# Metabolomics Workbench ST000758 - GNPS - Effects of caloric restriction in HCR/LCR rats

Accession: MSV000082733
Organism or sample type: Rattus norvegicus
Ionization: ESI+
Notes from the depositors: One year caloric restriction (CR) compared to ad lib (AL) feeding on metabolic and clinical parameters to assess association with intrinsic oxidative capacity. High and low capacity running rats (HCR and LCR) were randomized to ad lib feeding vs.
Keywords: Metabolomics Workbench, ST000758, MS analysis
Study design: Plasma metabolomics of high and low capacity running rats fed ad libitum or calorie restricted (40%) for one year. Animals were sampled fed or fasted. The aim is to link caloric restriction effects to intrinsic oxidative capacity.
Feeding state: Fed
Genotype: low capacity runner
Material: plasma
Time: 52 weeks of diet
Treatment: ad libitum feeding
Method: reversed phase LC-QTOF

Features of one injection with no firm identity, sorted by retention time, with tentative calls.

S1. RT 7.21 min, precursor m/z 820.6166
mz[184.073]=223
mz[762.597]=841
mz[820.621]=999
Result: C48H87NO7P+; most likely C48H86NO7P as [M+H]+. No structure assigned. Class: Glycerophospholipids. Confidence 0.82.
Annotated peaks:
- 820.621 precursor
- 184.073 C5H15NO4P+

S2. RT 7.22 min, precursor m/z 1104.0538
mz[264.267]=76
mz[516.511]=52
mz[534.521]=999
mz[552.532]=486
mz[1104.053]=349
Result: Best ion formula, uncertain: C70H139N2O6+. Some main peaks are unassigned, so the spectrum may be mixed.

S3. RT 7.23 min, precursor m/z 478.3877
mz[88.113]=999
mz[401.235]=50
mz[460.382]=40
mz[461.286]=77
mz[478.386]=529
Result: Best ion formula, uncertain: C29H52NO4+. Class: Steroids and steroid derivatives. Confidence 0.62.
Annotated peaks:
- 478.386 precursor
- 88.113 C5H14N+

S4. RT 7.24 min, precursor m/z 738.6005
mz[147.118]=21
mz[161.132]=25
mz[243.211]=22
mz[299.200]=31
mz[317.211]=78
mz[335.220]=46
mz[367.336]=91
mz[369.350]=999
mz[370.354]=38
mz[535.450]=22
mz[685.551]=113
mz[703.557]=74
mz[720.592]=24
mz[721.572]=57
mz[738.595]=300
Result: Tentatively CCCCCC(O)C=CC1C(O)CC(=O)C1CC=CCCCC(=O)OC1CCC2(C)C(=CCC3C2CCC2(C)C(C(C)CCCC(C)C)CCC32)C1 or a related isomer (C47H76O5, [M+NH4]+). Class: Steroids and steroid derivatives. Confidence 0.51.
Annotated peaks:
- 738.595 precursor
- 721.572 C47H77O5+
- 685.551 C47H73O3+
- 369.350 C27H45+
- 367.336 C27H43+
- 335.220 C20H31O4+
- 317.211 C20H29O3+
Possible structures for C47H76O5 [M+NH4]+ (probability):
- CCCCCC(O)C=CC1C(O)CC(=O)C1CC=CCCCC(=O)OC1CCC2(C)C(=CCC3C2CCC2(C)C(C(C)CCCC(C)C)CCC32)C1 (30%)
- not listed (70%)

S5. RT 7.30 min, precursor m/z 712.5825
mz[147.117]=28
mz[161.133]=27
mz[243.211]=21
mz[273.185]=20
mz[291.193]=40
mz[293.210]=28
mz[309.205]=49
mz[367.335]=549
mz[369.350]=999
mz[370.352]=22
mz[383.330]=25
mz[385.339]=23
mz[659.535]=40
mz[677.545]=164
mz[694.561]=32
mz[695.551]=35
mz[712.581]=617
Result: C45H78NO5+; most likely C45H74O5 as [M+NH4]+. No structure assigned. Class: Steroids and steroid derivatives. Confidence 0.81.
Annotated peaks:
- 712.581 precursor
- 677.545 C45H73O4+
- 659.535 C45H71O3+
- 369.350 C27H45+
- 367.335 C27H43+
- 309.205 C18H29O4+
Possible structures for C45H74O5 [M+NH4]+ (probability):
- CCCCCC(O)C=CC1C(O)CC(O)C1CC=CCC(=O)OC1CCC2(C)C(=CCC3C2CCC2(C)C(C(C)CCCC(C)C)CCC32)C1 (26%)
- not listed (74%)

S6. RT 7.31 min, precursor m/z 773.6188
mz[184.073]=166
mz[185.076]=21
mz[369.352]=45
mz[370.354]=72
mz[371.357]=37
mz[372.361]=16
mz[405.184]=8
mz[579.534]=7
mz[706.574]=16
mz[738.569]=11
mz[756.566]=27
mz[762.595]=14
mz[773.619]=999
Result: A weak lead: PC O-36:2, C44H86NO7P, [M+H]+. What was isolated is the M+1 isotope of that ion. Confidence 0.51.

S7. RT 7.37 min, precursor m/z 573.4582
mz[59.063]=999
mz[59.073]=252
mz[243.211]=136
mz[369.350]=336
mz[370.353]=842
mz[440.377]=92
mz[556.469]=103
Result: Best ion formula, uncertain: C35H66KO3+. Another ion of the same compound would help confirm this.

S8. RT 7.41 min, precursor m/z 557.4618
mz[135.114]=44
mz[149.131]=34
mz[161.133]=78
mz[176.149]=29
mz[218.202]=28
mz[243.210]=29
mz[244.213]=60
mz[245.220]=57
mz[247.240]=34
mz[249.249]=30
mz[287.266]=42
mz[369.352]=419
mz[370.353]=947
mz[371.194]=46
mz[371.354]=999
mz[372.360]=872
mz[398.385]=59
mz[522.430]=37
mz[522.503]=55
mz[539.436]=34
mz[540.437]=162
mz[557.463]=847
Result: Precursor loses NH3 to 540.437. Tentative formulas, best first: C35H61N2O3+ 0.73. Assuming C35H61N2O3+: peaks explained: 540.437 C35H58NO3+, 369.352 C27H45+, 161.133 C12H17+. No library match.

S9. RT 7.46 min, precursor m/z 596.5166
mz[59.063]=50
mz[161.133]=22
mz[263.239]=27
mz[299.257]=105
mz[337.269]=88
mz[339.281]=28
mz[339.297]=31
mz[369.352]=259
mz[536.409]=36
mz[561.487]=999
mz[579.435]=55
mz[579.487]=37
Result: Best ion formula, uncertain: C36H70NO5+. A better scan would help confirm this. Confidence 0.53.
Annotated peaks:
- 561.487 C36H65O4+
- 299.257 C18H35O3+

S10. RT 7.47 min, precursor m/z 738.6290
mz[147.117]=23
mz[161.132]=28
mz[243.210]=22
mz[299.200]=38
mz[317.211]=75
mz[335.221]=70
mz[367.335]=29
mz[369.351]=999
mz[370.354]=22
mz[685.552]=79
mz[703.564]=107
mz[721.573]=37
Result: Best ion formula, uncertain: C48H84NO4+. Class: Steroids and steroid derivatives. Confidence 0.61.
Annotated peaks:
- 369.351 C27H45+
- 335.221 C20H31O4+
- 317.211 C20H29O3+
Possible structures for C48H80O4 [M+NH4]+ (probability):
- CCCCCC1CCC(C2CCC(OC(=O)CCC(=O)OC3CCC4(C)C(=CCC5C4CCC4(C)C(C(C)CCCC(C)C)CCC54)C3)CC2)CC1 (31%)
- not listed (69%)

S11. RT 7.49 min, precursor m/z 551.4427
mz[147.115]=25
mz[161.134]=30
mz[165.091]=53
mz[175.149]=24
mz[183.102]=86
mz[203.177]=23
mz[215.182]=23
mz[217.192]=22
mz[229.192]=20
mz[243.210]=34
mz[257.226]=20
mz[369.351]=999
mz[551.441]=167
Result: Likely the lipid CE 10:3;O (C37H58O3, [M+H]+). Confidence 0.73.
Annotated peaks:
- 551.441 precursor
- 369.351 C27H45+
- 183.102 C10H15O3+
- 165.091 C10H13O2+

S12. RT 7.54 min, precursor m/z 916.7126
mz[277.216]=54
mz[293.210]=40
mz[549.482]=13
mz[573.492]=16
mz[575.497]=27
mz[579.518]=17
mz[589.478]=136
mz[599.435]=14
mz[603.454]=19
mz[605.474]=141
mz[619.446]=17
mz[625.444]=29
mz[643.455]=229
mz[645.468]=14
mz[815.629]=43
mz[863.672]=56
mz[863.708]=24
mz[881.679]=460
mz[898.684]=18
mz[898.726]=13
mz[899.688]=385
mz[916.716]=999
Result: Best ion formula, uncertain: C55H98NO9+.
Annotated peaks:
- 916.716 precursor
- 881.679 C55H93O8+
- 863.672 C55H91O7+
- 643.455 C39H63O7+
- 605.474 C37H65O6+
- 589.478 C37H65O5+
- 293.210 C18H29O3+
- 277.216 C18H29O2+

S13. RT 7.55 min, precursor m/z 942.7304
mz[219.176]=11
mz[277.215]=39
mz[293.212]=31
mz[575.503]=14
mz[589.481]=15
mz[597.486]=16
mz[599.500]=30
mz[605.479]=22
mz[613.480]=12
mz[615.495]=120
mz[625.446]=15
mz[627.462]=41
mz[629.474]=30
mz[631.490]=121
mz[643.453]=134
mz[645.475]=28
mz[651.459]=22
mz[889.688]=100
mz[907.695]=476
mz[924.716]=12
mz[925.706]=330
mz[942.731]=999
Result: Best ion formula, uncertain: C55H101NNaO9+. Another ion of the same compound would help confirm this. Confidence 0.76.
Annotated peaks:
- 942.731 precursor
- 925.706 C55H98NaO9+
- 643.453 C37H64NaO7+
- 627.462 C37H64NaO6+
- 293.212 C18H29O3+

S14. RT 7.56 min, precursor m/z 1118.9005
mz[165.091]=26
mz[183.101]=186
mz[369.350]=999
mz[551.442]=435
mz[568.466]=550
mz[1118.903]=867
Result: Best ion formula, uncertain: C74H120NO6+. Class: Steroids and steroid derivatives. Another ion of the same compound would help confirm this. Confidence 0.77.
Annotated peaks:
- 1118.903 precursor
- 369.350 C27H45+
- 183.101 C10H15O3+

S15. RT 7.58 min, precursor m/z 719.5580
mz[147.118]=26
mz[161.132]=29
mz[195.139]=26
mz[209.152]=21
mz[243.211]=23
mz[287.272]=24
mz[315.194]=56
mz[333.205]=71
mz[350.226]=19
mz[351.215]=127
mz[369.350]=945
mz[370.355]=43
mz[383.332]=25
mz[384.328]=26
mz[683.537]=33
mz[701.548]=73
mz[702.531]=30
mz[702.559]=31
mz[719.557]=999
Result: A weak lead: CE 20:5;O3, C47H74O5, [M+H]+. Confidence 0.54.
Annotated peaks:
- 719.557 precursor
- 701.548 C47H73O4+
- 369.350 C27H45+
- 351.215 C20H31O5+
- 333.205 C20H29O4+
- 315.194 C20H27O3+

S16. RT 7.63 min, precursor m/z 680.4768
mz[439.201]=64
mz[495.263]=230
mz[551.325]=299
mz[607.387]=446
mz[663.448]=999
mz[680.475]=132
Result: The ion is C42H67NO4P+.

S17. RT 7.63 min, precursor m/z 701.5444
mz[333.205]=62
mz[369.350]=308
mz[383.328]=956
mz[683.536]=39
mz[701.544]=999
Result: Best ion formula, uncertain: C47H73O4+. A better scan would help confirm this. Confidence 0.75.
Annotated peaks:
- 701.544 precursor
- 683.536 C47H71O3+
- 383.328 C27H43O+
- 369.350 C27H45+
- 333.205 C20H29O4+

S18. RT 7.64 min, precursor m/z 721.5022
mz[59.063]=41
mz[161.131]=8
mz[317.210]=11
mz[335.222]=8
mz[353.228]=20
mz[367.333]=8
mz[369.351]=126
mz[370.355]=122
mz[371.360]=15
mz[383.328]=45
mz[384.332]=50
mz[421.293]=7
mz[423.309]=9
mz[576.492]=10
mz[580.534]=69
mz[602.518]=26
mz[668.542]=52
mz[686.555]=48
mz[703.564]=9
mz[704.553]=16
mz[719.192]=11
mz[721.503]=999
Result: Best ion formula, uncertain: C44H70N2O4P+. Another ion of the same compound would help confirm this.

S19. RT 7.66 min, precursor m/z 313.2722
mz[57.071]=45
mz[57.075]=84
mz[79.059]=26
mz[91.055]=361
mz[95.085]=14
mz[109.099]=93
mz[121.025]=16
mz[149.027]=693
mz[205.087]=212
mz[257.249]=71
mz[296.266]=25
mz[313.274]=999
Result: Fragments with one fitting formula: 91.055 C7H7+, 57.071 C4H9+. No confident formula. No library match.

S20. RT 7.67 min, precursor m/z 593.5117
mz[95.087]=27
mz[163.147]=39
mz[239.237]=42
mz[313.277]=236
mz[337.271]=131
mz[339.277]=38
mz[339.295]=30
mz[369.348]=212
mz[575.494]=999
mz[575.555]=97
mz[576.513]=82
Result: The ion is C37H69O5+. A better scan would help confirm this.

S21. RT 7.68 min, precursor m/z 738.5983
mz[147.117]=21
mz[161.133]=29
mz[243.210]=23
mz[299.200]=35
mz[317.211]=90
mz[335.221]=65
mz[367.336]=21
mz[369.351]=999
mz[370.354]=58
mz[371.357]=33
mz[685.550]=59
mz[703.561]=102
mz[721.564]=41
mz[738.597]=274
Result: Tentatively CCCCCC(O)C=CC1C(O)CC(=O)C1CC=CCCCC(=O)OC1CCC2(C)C(=CCC3C2CCC2(C)C(C(C)CCCC(C)C)CCC32)C1 or a related isomer (C47H76O5, [M+NH4]+). Class: Steroids and steroid derivatives. Confidence 0.51.
Annotated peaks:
- 738.597 precursor
- 703.561 C47H75O4+
- 685.550 C47H73O3+
- 369.351 C27H45+
- 335.221 C20H31O4+
- 317.211 C20H29O3+
Possible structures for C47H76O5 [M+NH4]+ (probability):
- CCCCCC(O)C=CC1C(O)CC(=O)C1CC=CCCCC(=O)OC1CCC2(C)C(=CCC3C2CCC2(C)C(C(C)CCCC(C)C)CCC32)C1 (30%)
- not listed (70%)

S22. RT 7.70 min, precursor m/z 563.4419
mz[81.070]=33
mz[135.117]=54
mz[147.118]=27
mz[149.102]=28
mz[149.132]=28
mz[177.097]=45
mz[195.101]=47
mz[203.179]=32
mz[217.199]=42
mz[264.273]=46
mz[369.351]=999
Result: Tentatively CCCCOc1ccc(C(=O)OC2CCC3(C)C(=CCC4C3CCC3(C)C(C(C)CCCC(C)C)CCC43)C2)cc1 or a related isomer (C38H58O3, [M+H]+). Class: Steroids and steroid derivatives. Confidence 0.51.
Annotated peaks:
- 369.351 C27H45+
- 195.101 C11H15O3+
- 135.117 C10H15+
Possible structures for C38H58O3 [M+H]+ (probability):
- CCCCOc1ccc(C(=O)OC2CCC3(C)C(=CCC4C3CCC3(C)C(C(C)CCCC(C)C)CCC43)C2)cc1 (31%)
- CCCCCCCCC1CCC2C3CC=C4CC(OC(=O)c5ccc(OCCCC)cc5)CCC4(C)C3CCC12C (in silico) (5%)
- CCCCc1ccc(C(=O)OOC2CCC3(C)C(=CCC4C3CCC3(C)C(C(C)CCCC(C)C)CCC43)C2)cc1 (3%)
- not listed (61%)
